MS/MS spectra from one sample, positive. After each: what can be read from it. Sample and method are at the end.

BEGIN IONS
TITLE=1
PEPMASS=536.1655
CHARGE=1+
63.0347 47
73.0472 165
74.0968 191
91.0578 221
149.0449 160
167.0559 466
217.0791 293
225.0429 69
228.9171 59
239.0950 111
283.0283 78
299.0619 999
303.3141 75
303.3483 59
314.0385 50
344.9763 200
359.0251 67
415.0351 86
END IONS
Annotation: Likely siloxane background ion. (p = 0.95). RT 1.1 min.

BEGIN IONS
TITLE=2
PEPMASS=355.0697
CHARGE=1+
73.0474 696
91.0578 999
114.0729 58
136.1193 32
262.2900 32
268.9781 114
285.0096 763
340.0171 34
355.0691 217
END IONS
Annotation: Likely siloxane background ion. (p = 0.95). RT 1.1 min.

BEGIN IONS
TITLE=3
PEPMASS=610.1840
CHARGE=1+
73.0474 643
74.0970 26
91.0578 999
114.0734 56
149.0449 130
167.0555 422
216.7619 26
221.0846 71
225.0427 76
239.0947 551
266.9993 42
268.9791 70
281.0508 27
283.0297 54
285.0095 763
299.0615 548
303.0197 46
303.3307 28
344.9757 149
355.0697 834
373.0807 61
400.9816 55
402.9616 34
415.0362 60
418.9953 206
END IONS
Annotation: Likely siloxane background ion. (p = 0.95). RT 1.1 min.

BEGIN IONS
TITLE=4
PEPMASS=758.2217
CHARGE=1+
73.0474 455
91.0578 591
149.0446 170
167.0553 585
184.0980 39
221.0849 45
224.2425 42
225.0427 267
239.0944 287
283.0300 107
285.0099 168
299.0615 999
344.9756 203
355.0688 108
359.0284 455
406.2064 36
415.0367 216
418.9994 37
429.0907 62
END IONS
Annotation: Likely siloxane background ion. (p = 0.95). RT 1.1 min.

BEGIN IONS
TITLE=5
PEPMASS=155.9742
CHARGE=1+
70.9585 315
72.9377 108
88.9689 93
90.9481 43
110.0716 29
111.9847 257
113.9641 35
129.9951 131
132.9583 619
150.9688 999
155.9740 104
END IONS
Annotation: Likely inorganic or metal-containing ion. (p = 0.80). RT 1.1 min.

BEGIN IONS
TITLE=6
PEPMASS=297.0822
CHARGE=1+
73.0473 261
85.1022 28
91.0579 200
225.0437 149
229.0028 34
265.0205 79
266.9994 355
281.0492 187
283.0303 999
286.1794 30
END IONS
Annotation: Probably not a sample metabolite as such: iron adduct ion, FeC10H25O4S+. (p = 0.68). RT 1.1 min.

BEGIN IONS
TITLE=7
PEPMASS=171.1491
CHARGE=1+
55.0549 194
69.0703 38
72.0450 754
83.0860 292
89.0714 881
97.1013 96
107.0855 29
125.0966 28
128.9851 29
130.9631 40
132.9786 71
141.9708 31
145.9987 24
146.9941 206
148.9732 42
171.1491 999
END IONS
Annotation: Ion C9H19N2O+, likely [M+H]+ of C9H18N2O; structure open. (p = 0.88). RT 1.1 min.
Peaks: 55.0549: C4H7+; 69.0703: C5H9+; 72.0450: C3H6NO+ loss of C6H13N; 83.0860: C6H11+ loss of C3H8N2O; 89.0714: C3H9N2O+ loss of C6H10; 97.1013: C7H13+ loss of C2H6N2O; 171.1491: precursor
Possible structures for C9H18N2O [M+H]+ (probability): 27% 3-Cyclohexyl-1,1-dimethylurea, CN(C)C(=O)NC1CCCCC1; 73% other

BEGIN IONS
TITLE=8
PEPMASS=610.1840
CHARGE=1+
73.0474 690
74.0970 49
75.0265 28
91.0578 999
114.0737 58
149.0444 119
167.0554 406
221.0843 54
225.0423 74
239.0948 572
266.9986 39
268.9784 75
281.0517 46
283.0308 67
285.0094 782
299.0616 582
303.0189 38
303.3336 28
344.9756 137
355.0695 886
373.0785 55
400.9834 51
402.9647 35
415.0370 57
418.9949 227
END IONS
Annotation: Likely siloxane background ion. (p = 0.95). RT 1.2 min.

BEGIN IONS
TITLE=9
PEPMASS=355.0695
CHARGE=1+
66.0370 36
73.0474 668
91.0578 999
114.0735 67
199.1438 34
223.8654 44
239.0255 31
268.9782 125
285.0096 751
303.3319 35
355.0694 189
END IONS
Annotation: Likely siloxane background ion. (p = 0.95). RT 1.2 min.

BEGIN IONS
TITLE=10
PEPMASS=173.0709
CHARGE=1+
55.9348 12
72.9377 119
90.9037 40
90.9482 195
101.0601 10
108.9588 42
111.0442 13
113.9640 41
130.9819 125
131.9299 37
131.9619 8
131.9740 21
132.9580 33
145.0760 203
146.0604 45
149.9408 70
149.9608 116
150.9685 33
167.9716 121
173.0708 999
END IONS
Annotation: Losses from the precursor: HCN to 146.0604, CO to 145.0760. Small ions: 145.0760 C9H9N2+. RT 1.2 min.

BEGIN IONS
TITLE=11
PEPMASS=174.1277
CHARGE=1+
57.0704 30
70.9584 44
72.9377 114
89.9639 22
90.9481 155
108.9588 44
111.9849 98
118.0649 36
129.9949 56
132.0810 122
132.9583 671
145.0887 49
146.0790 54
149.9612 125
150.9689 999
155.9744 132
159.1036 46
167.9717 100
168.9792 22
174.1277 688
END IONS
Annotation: Composition C12H16N+; not identified further. Much of the strong signal is not assigned to this ion. RT 1.2 min.

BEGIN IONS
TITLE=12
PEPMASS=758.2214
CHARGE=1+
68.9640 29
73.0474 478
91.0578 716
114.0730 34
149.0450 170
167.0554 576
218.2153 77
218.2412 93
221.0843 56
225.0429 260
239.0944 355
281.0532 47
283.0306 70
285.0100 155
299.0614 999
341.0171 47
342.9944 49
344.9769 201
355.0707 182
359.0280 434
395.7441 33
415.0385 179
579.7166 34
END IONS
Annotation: Likely siloxane background ion. (p = 0.95). RT 1.2 min.

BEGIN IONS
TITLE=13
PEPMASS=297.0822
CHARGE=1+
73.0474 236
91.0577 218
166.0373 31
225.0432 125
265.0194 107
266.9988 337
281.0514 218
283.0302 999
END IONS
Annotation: Probably not a sample metabolite as such: iron adduct ion, FeC10H25O4S+. (p = 0.68). RT 1.2 min.

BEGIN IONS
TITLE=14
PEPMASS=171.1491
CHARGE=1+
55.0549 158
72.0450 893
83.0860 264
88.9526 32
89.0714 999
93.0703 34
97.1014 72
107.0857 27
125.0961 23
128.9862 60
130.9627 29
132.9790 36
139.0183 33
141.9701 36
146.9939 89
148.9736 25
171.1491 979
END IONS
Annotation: Ion C9H19N2O+, likely [M+H]+ of C9H18N2O; structure open. (p = 0.89). RT 1.2 min.
Peaks: 55.0549: C4H7+; 72.0450: C3H6NO+ loss of C6H13N; 83.0860: C6H11+ loss of C3H8N2O; 89.0714: C3H9N2O+ loss of C6H10; 97.1014: C7H13+ loss of C2H6N2O; 171.1491: precursor
Possible structures for C9H18N2O [M+H]+ (probability): 28% 3-Cyclohexyl-1,1-dimethylurea, CN(C)C(=O)NC1CCCCC1; 72% other

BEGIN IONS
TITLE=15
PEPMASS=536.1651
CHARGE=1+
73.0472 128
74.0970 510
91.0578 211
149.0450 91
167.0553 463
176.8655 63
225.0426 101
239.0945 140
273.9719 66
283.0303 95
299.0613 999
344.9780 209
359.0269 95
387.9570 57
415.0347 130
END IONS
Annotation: Likely siloxane background ion. (p = 0.95). RT 1.2 min.

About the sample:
Mass spectrometer: Q Exactive HF
Run type: blank
Study: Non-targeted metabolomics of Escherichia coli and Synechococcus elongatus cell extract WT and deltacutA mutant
